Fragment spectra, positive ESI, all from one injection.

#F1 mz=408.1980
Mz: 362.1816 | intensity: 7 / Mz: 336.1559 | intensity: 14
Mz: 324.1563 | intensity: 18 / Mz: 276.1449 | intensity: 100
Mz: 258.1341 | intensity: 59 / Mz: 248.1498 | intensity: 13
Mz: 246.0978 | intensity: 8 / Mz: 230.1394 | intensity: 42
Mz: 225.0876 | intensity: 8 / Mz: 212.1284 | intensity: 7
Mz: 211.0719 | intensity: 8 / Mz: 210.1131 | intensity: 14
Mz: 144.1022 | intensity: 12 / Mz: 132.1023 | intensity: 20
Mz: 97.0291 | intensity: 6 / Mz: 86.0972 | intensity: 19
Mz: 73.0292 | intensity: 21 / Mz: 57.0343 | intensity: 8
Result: Ion formula probably C16H30N3O9+. This ion alone may not settle the call. RT 5.1 min.

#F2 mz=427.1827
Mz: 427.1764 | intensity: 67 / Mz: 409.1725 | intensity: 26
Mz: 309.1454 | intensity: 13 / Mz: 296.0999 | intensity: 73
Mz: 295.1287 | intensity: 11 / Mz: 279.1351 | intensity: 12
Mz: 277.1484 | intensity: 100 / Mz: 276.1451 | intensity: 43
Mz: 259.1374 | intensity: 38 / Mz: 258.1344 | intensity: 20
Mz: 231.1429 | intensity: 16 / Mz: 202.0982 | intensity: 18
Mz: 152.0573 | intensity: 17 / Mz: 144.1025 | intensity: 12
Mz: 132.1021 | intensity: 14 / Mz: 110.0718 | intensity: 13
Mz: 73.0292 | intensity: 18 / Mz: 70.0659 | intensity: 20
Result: Small ions: 144.1025 C7H14NO2+, 132.1021 C6H14NO2+, 110.0718 C5H8N3+, 73.0292 C3H5O2+, 70.0659 C4H8N+. Possible markers: 70.0659 (proline immonium). RT 5.1 min.

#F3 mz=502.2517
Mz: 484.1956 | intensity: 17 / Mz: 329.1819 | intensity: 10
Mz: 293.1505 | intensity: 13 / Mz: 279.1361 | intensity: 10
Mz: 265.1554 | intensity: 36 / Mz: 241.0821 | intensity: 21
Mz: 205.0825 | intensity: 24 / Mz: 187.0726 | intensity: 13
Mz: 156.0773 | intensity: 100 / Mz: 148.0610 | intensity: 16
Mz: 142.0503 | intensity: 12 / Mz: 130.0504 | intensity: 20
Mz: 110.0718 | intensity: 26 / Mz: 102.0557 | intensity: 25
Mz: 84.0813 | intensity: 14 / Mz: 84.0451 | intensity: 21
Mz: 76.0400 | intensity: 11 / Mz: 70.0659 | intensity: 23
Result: Ion formula probably C21H36N5O9+. The call may need more than this one scan. RT 5.1 min.

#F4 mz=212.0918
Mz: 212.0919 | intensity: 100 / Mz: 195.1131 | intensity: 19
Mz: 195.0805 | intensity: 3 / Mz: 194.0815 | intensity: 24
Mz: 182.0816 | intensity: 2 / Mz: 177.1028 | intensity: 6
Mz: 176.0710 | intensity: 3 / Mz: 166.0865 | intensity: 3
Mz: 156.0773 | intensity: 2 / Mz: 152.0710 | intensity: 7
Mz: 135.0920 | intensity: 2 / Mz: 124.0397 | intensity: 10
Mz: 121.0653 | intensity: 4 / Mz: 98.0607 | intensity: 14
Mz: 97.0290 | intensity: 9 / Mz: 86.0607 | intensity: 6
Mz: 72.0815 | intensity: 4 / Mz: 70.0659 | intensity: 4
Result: C10H14NO4+; most likely C10H13NO4 as [M+H]+. No structure assigned. RT 5.1 min.

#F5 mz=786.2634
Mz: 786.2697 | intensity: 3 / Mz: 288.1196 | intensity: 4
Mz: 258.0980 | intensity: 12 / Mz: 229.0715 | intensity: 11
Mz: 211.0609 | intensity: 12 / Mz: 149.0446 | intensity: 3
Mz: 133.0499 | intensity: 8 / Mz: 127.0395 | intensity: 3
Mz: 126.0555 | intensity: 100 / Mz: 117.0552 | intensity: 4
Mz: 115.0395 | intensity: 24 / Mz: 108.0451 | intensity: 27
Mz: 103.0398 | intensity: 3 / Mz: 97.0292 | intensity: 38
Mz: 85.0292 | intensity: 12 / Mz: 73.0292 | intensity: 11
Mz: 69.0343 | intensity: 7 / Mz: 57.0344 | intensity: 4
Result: Small ions: 126.0555 C6H8NO2+, 115.0395 C5H7O3+, 108.0451 C6H6NO+, 97.0292 C5H5O2+, 85.0292 C4H5O2+. RT 5.1 min.

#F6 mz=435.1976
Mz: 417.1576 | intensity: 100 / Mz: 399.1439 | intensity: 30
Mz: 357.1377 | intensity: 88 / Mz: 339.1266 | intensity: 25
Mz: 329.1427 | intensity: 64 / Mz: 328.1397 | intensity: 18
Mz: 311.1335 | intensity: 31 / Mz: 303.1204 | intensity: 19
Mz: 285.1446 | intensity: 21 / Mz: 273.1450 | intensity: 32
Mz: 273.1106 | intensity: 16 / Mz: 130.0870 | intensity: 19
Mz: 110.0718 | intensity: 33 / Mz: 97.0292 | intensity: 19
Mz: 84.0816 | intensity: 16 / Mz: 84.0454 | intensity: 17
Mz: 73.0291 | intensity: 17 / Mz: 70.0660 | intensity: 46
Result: Small ions: 130.0870 C6H12NO2+, 110.0718 C5H8N3+, 97.0292 C5H5O2+, 73.0291 C3H5O2+, 70.0660 C4H8N+. Possible markers: 110.0718 (histidine immonium), 70.0660 (proline immonium). RT 5.1 min.

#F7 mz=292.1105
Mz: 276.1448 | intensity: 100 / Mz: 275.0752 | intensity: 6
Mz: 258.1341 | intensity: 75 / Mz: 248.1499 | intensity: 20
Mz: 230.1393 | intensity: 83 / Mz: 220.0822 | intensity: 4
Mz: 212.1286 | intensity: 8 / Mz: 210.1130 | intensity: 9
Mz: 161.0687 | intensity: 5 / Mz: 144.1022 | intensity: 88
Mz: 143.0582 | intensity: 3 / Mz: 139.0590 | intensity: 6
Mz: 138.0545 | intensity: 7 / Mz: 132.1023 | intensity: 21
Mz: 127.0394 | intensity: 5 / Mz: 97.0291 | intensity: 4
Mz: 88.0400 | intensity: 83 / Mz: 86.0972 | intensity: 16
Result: Small ions: 88.0400 C3H6NO2+, 86.0972 C5H12N+. Possible markers: 86.0972 (leucine or isoleucine immonium). RT 5.1 min.

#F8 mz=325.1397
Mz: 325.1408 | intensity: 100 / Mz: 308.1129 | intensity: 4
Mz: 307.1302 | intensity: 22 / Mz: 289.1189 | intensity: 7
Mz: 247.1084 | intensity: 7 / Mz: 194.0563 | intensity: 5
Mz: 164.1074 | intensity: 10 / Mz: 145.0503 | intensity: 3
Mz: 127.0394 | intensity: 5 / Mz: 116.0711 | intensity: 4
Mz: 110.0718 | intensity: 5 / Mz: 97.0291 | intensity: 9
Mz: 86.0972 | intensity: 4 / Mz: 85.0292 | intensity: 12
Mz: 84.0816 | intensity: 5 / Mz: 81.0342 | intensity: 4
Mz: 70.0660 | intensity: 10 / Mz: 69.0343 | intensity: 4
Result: Ion formula probably C15H21N2O6+. RT 5.1 min.

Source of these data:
Source given for the study: cereal vinegar sediment (food)
Mass spectrometer: Q Exactive HF-X
Study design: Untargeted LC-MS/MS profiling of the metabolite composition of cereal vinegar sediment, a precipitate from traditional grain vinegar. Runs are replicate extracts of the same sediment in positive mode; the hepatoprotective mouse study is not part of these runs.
Extract: 80% methanol
Material: cereal vinegar sediment
Method: positive mode, HSS T3, Q Exactive HF-X
Study: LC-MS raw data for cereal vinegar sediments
